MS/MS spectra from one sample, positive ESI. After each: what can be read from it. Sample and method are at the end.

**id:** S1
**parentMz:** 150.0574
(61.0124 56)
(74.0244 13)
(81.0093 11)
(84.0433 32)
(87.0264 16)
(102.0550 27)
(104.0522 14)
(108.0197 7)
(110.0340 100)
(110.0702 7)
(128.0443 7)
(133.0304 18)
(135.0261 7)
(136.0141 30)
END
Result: Composition C5H12NO2S+; not identified further. This scan alone may not settle the call. Much of the strong signal is not assigned to this ion. tR 19 s.

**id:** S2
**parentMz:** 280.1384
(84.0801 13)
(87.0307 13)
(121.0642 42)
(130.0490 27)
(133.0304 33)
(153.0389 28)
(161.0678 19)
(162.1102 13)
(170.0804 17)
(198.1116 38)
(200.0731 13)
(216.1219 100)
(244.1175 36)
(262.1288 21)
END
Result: Tentative composition C11H22NO7+. (p = 0.87). tR 20 s.
Ranked candidates for C11H21NO7 [M+H]+: CC(C)C(NCC(=O)C(O)C(O)C(O)CO)C(=O)O, p=23% | N-(1-Deoxy-1-fructosyl)valine, CC(C)C(NCC1(O)OC(CO)C(O)C1O)C(=O)O, p=8% | N-(1-deoxy-fructopyranos-1-yl)-valine betaine, CC(C)C(NCC1(O)OCC(O)C(O)C1O)C(=O)O, p=5% | something else, p=64%
Assigned peaks: m/z 84.0801 C5H10N+ (C6H12O7 lost) | m/z 121.0642 C8H9O+ (C3H13NO6 lost) | m/z 130.0490 C5H8NO3+ (C6H14O4 lost) | m/z 153.0389 C4H9O6+ (C7H13NO lost) | m/z 162.1102 C7H16NO3+ (C4H6O4 lost) | m/z 170.0804 C8H12NO3+ (C3H10O4 lost) | m/z 198.1116 C10H16NO3+ (CH6O4 lost) | m/z 216.1219 C10H18NO4+ (CH2O2 + H2O lost) | m/z 244.1175 C11H18NO5+ (2 H2O lost) | m/z 262.1288 C11H20NO6+ (H2O lost)

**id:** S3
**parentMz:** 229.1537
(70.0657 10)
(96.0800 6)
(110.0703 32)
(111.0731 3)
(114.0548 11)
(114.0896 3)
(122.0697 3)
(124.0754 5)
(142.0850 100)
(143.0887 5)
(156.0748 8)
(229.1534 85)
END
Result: [M]+ of C11H21N2O3, probably Tmap, CC(C(=O)N1CCCC1C(=O)[O-])[N+](C)(C)C. (p = 0.77). tR 24 s.
Ranked candidates for C11H20N2O3 [M]+: Tmap, CC(C(=O)N1CCCC1C(=O)[O-])[N+](C)(C)C, p=77% | something else, p=23%
Assigned peaks: m/z 70.0657 C4H8N+ pyrrolinium (proline/pyrrolidine immonium) | m/z 96.0800 C6H10N+ (C5H11NO3 lost) | m/z 114.0548 C5H8NO2+ (C6H13NO lost) | m/z 124.0754 C7H10NO+ (C4H11NO2 lost) | m/z 142.0850 C7H12NO2+ (C4H9NO lost) | m/z 229.1534 C11H21N2O3+ (precursor)

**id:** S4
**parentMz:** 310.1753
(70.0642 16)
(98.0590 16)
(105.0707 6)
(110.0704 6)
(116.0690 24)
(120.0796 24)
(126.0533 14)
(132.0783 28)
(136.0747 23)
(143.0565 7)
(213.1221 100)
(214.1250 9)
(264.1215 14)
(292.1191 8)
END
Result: [M+H]+ of C15H23N3O4; a weak lead is Pro-Pro-Pro, O=C(O)C1CCCN1C(=O)C1CCCN1C(=O)C1CCCN1 or something close to it. This scan alone may not settle the call. (p = 0.59). tR 27 s.
Ranked candidates for C15H23N3O4 [M+H]+: Pro-Pro-Pro, O=C(O)C1CCCN1C(=O)C1CCCN1C(=O)C1CCCN1, p=59% | something else, p=41%
Assigned peaks: m/z 70.0642 C4H8N+ | m/z 98.0590 C5H8NO+ | m/z 105.0707 C8H9+ | m/z 110.0704 C5H8N3+ | m/z 116.0690 C5H10NO2+ (C10H14N2O2 lost) | m/z 120.0796 C8H10N+ (C7H14N2O4 lost) | m/z 126.0533 C6H8NO2+ (C9H16N2O2 lost) | m/z 132.0783 C9H10N+ (C6H14N2O4 lost) | m/z 136.0747 C8H10NO+ (C7H14N2O3 lost) | m/z 213.1221 C10H17N2O3+ (C5H7NO lost) | m/z 264.1215 C14H18NO4+ (CH6N2 lost)

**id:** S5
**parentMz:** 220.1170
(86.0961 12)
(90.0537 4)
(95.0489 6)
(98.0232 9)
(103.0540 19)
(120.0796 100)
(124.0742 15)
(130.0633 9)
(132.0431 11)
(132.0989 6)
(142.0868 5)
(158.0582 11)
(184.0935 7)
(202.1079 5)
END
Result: [M+H]+ of C9H17NO5, probably pantothenic acid, CC(C)(CO)C(O)C(=O)NCCC(=O)O. (p = 0.87). tR 37 s.
Ranked candidates for C9H17NO5 [M+H]+: pantothenic acid, CC(C)(CO)C(O)C(=O)NCCC(=O)O, p=87% | something else, p=13%
Assigned peaks: m/z 86.0961 C5H12N+ (C4H6O5 lost) | m/z 90.0537 C3H8NO2+ (C6H10O3 lost) | m/z 95.0489 C6H7O+ (C3H11NO4 lost) | m/z 98.0232 C4H4NO2+ (C5H14O3 lost) | m/z 103.0540 C8H7+ (CH11NO5 lost) | m/z 120.0796 C8H10N+ (CH8O5 lost) | m/z 124.0742 C7H10NO+ (C2H8O4 lost) | m/z 130.0633 C9H8N+ (H10O5 lost) | m/z 132.0431 C8H6NO+ (CH12O4 lost) | m/z 202.1079 C9H16NO4+ (H2O lost)

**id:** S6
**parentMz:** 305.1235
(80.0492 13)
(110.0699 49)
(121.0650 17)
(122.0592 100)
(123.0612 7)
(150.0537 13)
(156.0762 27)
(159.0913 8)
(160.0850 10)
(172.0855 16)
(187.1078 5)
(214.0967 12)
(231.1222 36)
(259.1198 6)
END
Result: Likely formula C14H16N4O4 ([M+H]+, ion C14H17N4O4+). Likely class: Carboxylic acids and derivatives. (p = 0.82). tR 42 s.
Ranked candidates for C14H16N4O4 [M+H]+: O=Cc1cccn1CCC(=O)NC(Cc1cnc[nH]1)C(=O)O (in silico), p=14% | CC(=O)c1cccn1CC(=O)NC(Cc1cnc[nH]1)C(=O)O (in silico), p=3% | something else, p=83%
Assigned peaks: m/z 80.0492 C5H6N+ | m/z 110.0699 C5H8N3+ (C9H9NO4 lost) | m/z 121.0650 C8H9O+ (C6H8N4O3 lost) | m/z 122.0592 C7H8NO+ (C7H9N3O3 lost) | m/z 150.0537 C8H8NO2+ (C6H9N3O2 lost) | m/z 156.0762 C6H10N3O2+ (C8H7NO2 lost) | m/z 159.0913 C10H11N2+ (C4H6N2O4 lost) | m/z 160.0850 C9H10N3+ (C5H7NO4 lost) | m/z 172.0855 C10H10N3+ (C4H7NO4 lost) | m/z 214.0967 C12H12N3O+ (C2H5NO3 lost) | m/z 231.1222 C12H15N4O+ (C2H2O3 lost)

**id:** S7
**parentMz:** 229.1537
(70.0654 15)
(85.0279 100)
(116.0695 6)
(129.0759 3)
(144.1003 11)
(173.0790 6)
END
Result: Likely formula C11H20N2O3 ([M+H]+, ion C11H21N2O3+). Likely class: Carboxylic acids and derivatives. This scan alone may not settle the call. (p = 0.86). tR 46 s.
Assigned peaks: m/z 70.0654 C4H8N+ (C7H13NO3 lost) | m/z 85.0279 C4H5O2+ (C7H16N2O lost) | m/z 116.0695 C5H10NO2+ (C6H11NO lost) | m/z 144.1003 C7H14NO2+ (C4H7NO lost)

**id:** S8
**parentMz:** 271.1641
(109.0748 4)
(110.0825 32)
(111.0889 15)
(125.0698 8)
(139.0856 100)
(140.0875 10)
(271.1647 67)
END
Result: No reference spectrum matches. Candidate ion formulas, none certain: C13H23N2O4+ (79% of fragment height). If right, neutral C13H22N2O4, [M+H]+. Under C13H23N2O4+: fragments: 139.0856 C7H11N2O+, 125.0698 C6H9N2O+, 109.0748 C6H9N2+. tR 64 s.

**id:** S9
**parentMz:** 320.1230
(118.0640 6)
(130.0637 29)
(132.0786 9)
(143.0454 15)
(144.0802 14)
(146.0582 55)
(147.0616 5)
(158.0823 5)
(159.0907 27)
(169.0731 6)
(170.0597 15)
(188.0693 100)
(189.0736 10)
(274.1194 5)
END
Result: [M+H]+ of C15H17N3O5; a weak lead is aspartyltryptophan, NC(CC(=O)O)C(=O)NC(Cc1c[nH]c2ccccc12)C(=O)O or something close to it. Likely class: Carboxylic acids and derivatives. (p = 0.62). tR 112 s.
Ranked candidates for C15H17N3O5 [M+H]+: aspartyltryptophan, NC(CC(=O)O)C(=O)NC(Cc1c[nH]c2ccccc12)C(=O)O, p=62% | NC(CC(=O)NC(Cc1c[nH]c2ccccc12)C(=O)O)C(=O)O, p=4% | something else, p=34%
Assigned peaks: m/z 118.0640 C8H8N+ | m/z 130.0637 C9H8N+ (C6H10N2O5 lost) | m/z 132.0786 C9H10N+ (C6H8N2O5 lost) | m/z 143.0454 C5H7N2O3+ (C10H11NO2 lost) | m/z 144.0802 C10H10N+ (C5H8N2O5 lost) | m/z 146.0582 C9H8NO+ (C6H10N2O4 lost) | m/z 159.0907 C10H11N2+ (C5H7NO5 lost) | m/z 170.0597 C11H8NO+ (C4H10N2O4 lost) | m/z 188.0693 C11H10NO2+ (C4H8N2O3 lost)

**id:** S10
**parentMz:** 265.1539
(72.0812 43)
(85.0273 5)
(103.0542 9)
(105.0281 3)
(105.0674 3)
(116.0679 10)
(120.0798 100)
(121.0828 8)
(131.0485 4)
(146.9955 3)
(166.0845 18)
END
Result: Likely formula C14H20N2O3 ([M+H]+, ion C14H21N2O3+). Likely class: Carboxylic acids and derivatives. (p = 0.99). tR 130 s.
Ranked candidates for C14H20N2O3 [M+H]+: Valylphenylalanine, CC(C)C(N)C(=O)NC(Cc1ccccc1)C(=O)O, p=10% | something else, p=90%
Assigned peaks: m/z 72.0812 C4H10N+ (C10H11NO3 lost) | m/z 85.0273 C4H5O2+ (C10H16N2O lost) | m/z 103.0542 C8H7+ (C6H14N2O3 lost) | m/z 120.0798 C8H10N+ (C6H11NO3 lost) | m/z 166.0845 C9H12NO2+ (C5H9NO lost)

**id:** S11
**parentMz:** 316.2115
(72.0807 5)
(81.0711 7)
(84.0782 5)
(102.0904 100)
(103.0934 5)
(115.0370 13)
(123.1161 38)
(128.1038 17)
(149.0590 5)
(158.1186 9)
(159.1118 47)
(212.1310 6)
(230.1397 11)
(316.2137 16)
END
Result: Likely formula C16H29NO5 ([M+H]+, ion C16H30NO5+). This scan alone may not settle the call. (p = 0.83). tR 160 s.
Ranked candidates for C16H29NO5 [M+H]+: COC(=O)CCC(=O)OCCN1C(C)(C)CC(O)CC1(C)C, p=17% | COC(=O)CCC(=O)OC1CC(C)(C)N(CCO)C(C)(C)C1 (in silico), p=4% | something else, p=79%
Assigned peaks: m/z 72.0807 C4H10N+ | m/z 102.0904 C5H12NO+ | m/z 115.0370 C5H7O3+ | m/z 123.1161 C9H15+ (C7H15NO5 lost) | m/z 149.0590 C9H9O2+ (C7H21NO3 lost)

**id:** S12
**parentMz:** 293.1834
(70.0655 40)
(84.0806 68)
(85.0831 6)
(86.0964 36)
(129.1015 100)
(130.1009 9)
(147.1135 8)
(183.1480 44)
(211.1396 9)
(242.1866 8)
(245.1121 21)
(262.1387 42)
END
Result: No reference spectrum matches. No confident formula. Losses from the precursor: CH5N to 262.1387. By mass alone: 86.0964 C5H12N+, 84.0806 C5H10N+, 70.0655 C4H8N+. Possible markers: 86.0964 (leucine or isoleucine immonium), 84.0806 (lysine or pipecolate immonium), 70.0655 (proline immonium). tR 172 s.

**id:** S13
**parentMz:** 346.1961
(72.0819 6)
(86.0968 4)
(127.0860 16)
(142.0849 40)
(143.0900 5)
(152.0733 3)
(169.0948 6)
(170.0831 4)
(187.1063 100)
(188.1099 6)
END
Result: [M+H]+ of C15H27N3O6; a weak lead is Asp-Val-Leu, CC(C)CC(NC(=O)C(NC(=O)C(N)CC(=O)O)C(C)C)C(=O)O or something close to it. Likely class: Polypeptides. (p = 0.51). tR 174 s.
Ranked candidates for C15H27N3O6 [M+H]+: Asp-Val-Leu, CC(C)CC(NC(=O)C(NC(=O)C(N)CC(=O)O)C(C)C)C(=O)O, p=15% | Asp-Val-Ile, CCC(C)C(NC(=O)C(NC(=O)C(N)CC(=O)O)C(C)C)C(=O)O, p=8% | something else, p=77%
Assigned peaks: m/z 127.0860 C6H11N2O+ | m/z 142.0849 C7H12NO2+ | m/z 169.0948 C8H13N2O2+ (C7H15NO4 lost) | m/z 187.1063 C8H15N2O3+ (C7H13NO3 lost)

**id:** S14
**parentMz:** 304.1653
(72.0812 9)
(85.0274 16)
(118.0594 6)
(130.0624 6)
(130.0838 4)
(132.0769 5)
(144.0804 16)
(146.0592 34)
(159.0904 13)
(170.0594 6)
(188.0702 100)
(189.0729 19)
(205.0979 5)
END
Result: [M+H]+ of C16H21N3O3; a weak lead is Val-trp, CC(C)C(N)C(=O)NC(Cc1c[nH]c2ccccc12)C(=O)O or something close to it. Likely class: Carboxylic acids and derivatives. (p = 0.62). tR 174 s.
Ranked candidates for C16H21N3O3 [M+H]+: Val-trp, CC(C)C(N)C(=O)NC(Cc1c[nH]c2ccccc12)C(=O)O, p=62% | 2-(2-aminopentanoylamino)-3-(1H-indol-3-yl)propanoic acid, CCCC(N)C(=O)NC(Cc1c[nH]c2ccccc12)C(=O)O, p=7% | tryptophylvaline, CC(C)C(NC(=O)C(N)Cc1c[nH]c2ccccc12)C(=O)O, p=4% | something else, p=27%
Assigned peaks: m/z 72.0812 C4H10N+ | m/z 85.0274 C4H5O2+ | m/z 118.0594 C3H8N3O2+ (C13H14O lost) | m/z 130.0838 C6H12NO2+ (C10H10N2O lost) | m/z 144.0804 C10H10N+ (C6H12N2O3 lost) | m/z 146.0592 C9H8NO+ (C7H14N2O2 lost) | m/z 159.0904 C10H11N2+ (C6H11NO3 lost) | m/z 170.0594 C11H8NO+ (C5H14N2O2 lost) | m/z 188.0702 C11H10NO2+ (C5H12N2O lost)

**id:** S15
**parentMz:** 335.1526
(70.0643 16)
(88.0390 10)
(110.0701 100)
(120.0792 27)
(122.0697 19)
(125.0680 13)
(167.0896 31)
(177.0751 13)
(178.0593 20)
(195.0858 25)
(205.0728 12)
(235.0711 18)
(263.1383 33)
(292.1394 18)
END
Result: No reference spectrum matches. No confident formula. By mass alone: 88.0390 C3H6NO2+, 70.0643 C4H8N+. Possible markers: 70.0643 (proline immonium). tR 187 s.

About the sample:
Source given for the study: food metagenome
Acquired on: maXis
Extract: ethanol-water
Material: food
Method: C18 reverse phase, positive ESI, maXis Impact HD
Title: GFOP - Food - Plate1-26;28
